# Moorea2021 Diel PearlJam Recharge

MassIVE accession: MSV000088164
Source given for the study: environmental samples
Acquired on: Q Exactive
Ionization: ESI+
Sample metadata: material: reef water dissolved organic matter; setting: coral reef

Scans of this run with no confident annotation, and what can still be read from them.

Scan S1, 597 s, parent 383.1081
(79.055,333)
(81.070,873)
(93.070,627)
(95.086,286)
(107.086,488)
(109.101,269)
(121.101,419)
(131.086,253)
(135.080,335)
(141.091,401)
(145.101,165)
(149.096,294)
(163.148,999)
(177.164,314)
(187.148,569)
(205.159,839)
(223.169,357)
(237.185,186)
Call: By mass alone: 163.148 C12H19+, 149.096 C10H13O+, 145.101 C11H13+, 141.091 C8H13O2+, 135.080 C9H11O+, 131.086 C10H11+, 121.101 C9H13+, 109.101 C8H13+, 107.086 C8H11+, 95.086 C7H11+, 93.070 C7H9+, 81.070 C6H9+, 79.055 C6H7+. Tentative formulas, best first: C18H24O5PS+, score 0.19. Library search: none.

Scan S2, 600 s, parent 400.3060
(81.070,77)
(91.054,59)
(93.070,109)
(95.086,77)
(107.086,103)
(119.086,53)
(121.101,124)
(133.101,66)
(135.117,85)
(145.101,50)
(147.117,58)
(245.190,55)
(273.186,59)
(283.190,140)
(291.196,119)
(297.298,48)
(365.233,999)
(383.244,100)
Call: Best ion formula, uncertain: C22H42NO5+. Another ion of the same compound would help confirm this. Much of the strong signal is not assigned to this ion.

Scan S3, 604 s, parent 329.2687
(81.070,308) C6H9+
(93.070,63) C7H9+
(95.086,999) C7H11+
(107.086,52) C8H11+
(109.101,254) C8H13+
(113.096,344) C7H13O+
(121.101,70) C9H13+
(123.117,136) C9H15+
(133.101,50) C10H13+
(135.117,68) C10H15+
(137.133,59) C10H17+
(149.133,55) C11H17+
(159.117,52) C12H15+
(173.133,53) C13H17+
(243.211,101) C18H27+ loss of CH10O4
(261.222,85) C18H29O+ loss of CH8O3
(279.232,111) C18H31O2+ loss of CH6O2
(293.248,106) C19H33O2+ loss of 2 H2O
Call: A weak lead: FA 18:1;O2 methyl ester, C19H36O4, [M+H]+.

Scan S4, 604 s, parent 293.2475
(81.070,668) C6H9+
(95.086,807) C7H11+
(107.086,154) C8H11+
(109.101,503) C8H13+
(121.101,153) C9H13+
(123.117,282) C9H15+
(131.086,154) C10H11+
(133.101,147) C10H13+
(135.117,168) C10H15+
(137.133,157) C10H17+
(215.180,192) C16H23+ loss of C3H10O2
(217.159,803)
(233.133,152)
(243.211,159) C18H27+ loss of CH6O2
(251.143,999)
(257.190,850)
(275.201,266)
(293.248,292) C19H33O2+ (precursor)
Call: Ion formula C19H33O2+; adduct and structure open.

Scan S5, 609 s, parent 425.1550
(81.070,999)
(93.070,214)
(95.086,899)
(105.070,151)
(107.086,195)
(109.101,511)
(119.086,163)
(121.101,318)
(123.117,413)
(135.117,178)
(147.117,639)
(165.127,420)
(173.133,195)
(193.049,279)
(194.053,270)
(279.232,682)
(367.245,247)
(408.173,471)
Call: By mass alone: 173.133 C13H17+, 165.127 C11H17O+, 147.117 C11H15+, 135.117 C10H15+, 123.117 C9H15+, 121.101 C9H13+, 119.086 C9H11+, 109.101 C8H13+, 107.086 C8H11+, 105.070 C8H9+, 95.086 C7H11+, 93.070 C7H9+, 81.070 C6H9+. Formula: undetermined. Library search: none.

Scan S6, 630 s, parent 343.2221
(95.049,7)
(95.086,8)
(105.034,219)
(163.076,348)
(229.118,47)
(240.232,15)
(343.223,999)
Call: Tentative formulas, best first: C17H31N2O5+, score 0.55. Top candidate: [M+H]+ of C17H30N2O5. Assuming C17H31N2O5+: fragments: 240.232 C15H30NO+, 229.118 C10H17N2O4+, 163.076 C10H11O2+, 105.034 C7H5O+. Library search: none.

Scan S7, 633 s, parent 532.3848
(87.044,132) C4H7O2+
(89.060,999)
(93.070,97) C7H9+
(107.086,129) C8H11+
(121.065,391) C8H9O+
(133.086,823)
(135.081,133) C9H11O+
(147.081,144) C10H11O+
(165.091,426) C10H13O2+
(177.113,202)
(209.117,124) C12H17O3+
(219.175,112) C15H23O+
(233.190,417) C16H25O+
(277.216,514) C18H29O2+
(313.698,108)
(321.244,111)
(403.232,249) C20H35O8+
(515.358,369) C28H51O8+ loss of NH3
Call: [M+NH4]+ of C28H50O8, probably CC(C)(C)CC(C)(C)c1ccc(OCCOCCOCCOCCOCCOCCOCCO)cc1.
Structure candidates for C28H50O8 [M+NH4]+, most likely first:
CC(C)(C)CC(C)(C)c1ccc(OCCOCCOCCOCCOCCOCCOCCO)cc1 (72%)
something else (28%)

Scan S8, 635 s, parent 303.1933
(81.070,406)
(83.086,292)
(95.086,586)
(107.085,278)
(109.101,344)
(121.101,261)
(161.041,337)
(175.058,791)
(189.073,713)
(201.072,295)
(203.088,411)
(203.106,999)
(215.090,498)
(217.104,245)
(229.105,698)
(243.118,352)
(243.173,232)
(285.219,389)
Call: Ion formula C17H28NaO3+; adduct and structure open. Another ion of the same compound would help confirm this.

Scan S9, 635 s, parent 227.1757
(83.086,39)
(90.977,399)
(100.112,999) C6H14N+
(158.964,40)
(173.133,24)
(209.165,323) C12H21N2O+ loss of H2O
(227.176,499) C12H23N2O2+ (precursor)
Call: Tentatively 1,8-diazacyclotetradecane-2,7-dione, O=C1CCCCC(=O)NCCCCCCN1 (C12H22N2O2, [M+H]+).
Structure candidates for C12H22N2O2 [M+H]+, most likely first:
1,8-diazacyclotetradecane-2,7-dione, O=C1CCCCC(=O)NCCCCCCN1 (65%)
something else (35%)

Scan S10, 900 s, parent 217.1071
(83.049,147) C5H7O+
(83.086,25)
(85.065,34)
(89.060,75) C4H9O2+
(101.060,149) C5H9O2+
(111.044,593) C6H7O2+
(127.075,49) C7H11O2+ loss of C3H6O3
(129.055,245) C6H9O3+ loss of C4H8O2
(155.070,999) C8H11O3+ loss of C2H6O2
(173.081,877) C8H13O4+ loss of C2H4O
(199.096,118) C10H15O4+ loss of H2O
(217.107,724) C10H17O5+ (precursor)
Call: Tentatively Lactone G (AA-DEG), O=C1CCCCC(=O)OCCOCCO1 or a related isomer (C10H16O5, [M+H]+).
Structure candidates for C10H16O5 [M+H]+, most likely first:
Lactone G (AA-DEG), O=C1CCCCC(=O)OCCOCCO1 (31%)
something else (69%)
